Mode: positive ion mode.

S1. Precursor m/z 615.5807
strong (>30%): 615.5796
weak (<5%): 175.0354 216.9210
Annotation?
Likely inorganic or metal-containing ion. A better scan would help confirm this. Retention time: 11.8 min.

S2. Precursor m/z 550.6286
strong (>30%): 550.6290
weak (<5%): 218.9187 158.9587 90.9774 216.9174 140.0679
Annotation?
Likely inorganic or metal-containing ion. Retention time: 12.1 min.

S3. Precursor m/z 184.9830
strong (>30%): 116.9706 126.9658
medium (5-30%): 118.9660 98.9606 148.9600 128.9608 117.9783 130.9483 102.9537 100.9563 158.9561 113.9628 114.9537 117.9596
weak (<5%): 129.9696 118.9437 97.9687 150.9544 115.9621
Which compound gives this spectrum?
Likely inorganic or metal-containing ion. Retention time: 12.2 min.

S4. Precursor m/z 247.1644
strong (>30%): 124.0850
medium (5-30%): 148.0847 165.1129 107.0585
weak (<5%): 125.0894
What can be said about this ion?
Ion formula probably C12H19N6+. Retention time: 12.1 min.
Assigned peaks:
- 107.0585: C6H7N2+
- 124.0850: C6H10N3+
- 148.0847: C8H10N3+

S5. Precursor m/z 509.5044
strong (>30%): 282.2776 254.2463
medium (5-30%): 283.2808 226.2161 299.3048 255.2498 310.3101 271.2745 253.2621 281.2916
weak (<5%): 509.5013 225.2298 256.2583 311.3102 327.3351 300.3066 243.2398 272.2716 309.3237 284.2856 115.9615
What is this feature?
Tentatively N-[2-(tetradecanoylamino)ethyl]hexadecanamide, CCCCCCCCCCCCCCCC(=O)NCCNC(=O)CCCCCCCCCCCCC or a related isomer (C32H64N2O2, [M+H]+). Class: Fatty Acyls. Retention time: 10.6 min.
Chance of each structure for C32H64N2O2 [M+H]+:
- N-[2-(tetradecanoylamino)ethyl]hexadecanamide, CCCCCCCCCCCCCCCC(=O)NCCNC(=O)CCCCCCCCCCCCC, p=0.50
- something else, p=0.50
Assigned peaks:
- 225.2298: C14H29N2+
- 253.2621: C16H33N2+
- 254.2463: C16H32NO+
- 281.2916: C18H37N2+
- 282.2776: C18H36NO+
- 509.5013: precursor

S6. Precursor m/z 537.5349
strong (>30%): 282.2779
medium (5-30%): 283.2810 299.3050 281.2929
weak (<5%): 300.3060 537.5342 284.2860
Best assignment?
Tentatively N-[2-(hexadecanoylamino)ethyl]hexadecanamide, CCCCCCCCCCCCCCCC(=O)NCCNC(=O)CCCCCCCCCCCCCCC or a related isomer (C34H68N2O2, [M+H]+). Class: Fatty Acyls. Retention time: 11.4 min.
Chance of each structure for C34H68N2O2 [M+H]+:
- N-[2-(hexadecanoylamino)ethyl]hexadecanamide, CCCCCCCCCCCCCCCC(=O)NCCNC(=O)CCCCCCCCCCCCCCC, p=0.68
- something else, p=0.32
Assigned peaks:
- 281.2929: C18H37N2+
- 282.2779: C18H36NO+
- 537.5342: precursor

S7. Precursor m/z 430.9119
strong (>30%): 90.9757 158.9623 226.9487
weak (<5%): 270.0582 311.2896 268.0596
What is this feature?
Probably not a sample metabolite as such: salt cluster ion, C6H6O12Na7+. Retention time: 12.1 min.

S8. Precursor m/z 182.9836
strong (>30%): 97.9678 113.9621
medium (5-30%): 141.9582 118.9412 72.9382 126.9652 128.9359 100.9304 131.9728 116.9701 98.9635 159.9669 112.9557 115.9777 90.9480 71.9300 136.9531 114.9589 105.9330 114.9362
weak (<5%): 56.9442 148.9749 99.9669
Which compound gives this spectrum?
Likely inorganic or metal-containing ion. Retention time: 12.4 min.

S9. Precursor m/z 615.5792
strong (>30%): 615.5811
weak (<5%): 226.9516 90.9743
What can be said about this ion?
Likely inorganic or metal-containing ion. A better scan would help confirm this. Retention time: 11.6 min.

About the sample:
Source: Mus musculus
Instrument: maXis
Latitude and longitude as deposited: 34.15 N, 118.14 W
Material: fecal pellet
Genotype: TH-Cre
Treatment: control (no stimulation)
Extract: 50% methanol
Method: C18 UHPLC maXis positive
Time: post-injection day 9
Dataset: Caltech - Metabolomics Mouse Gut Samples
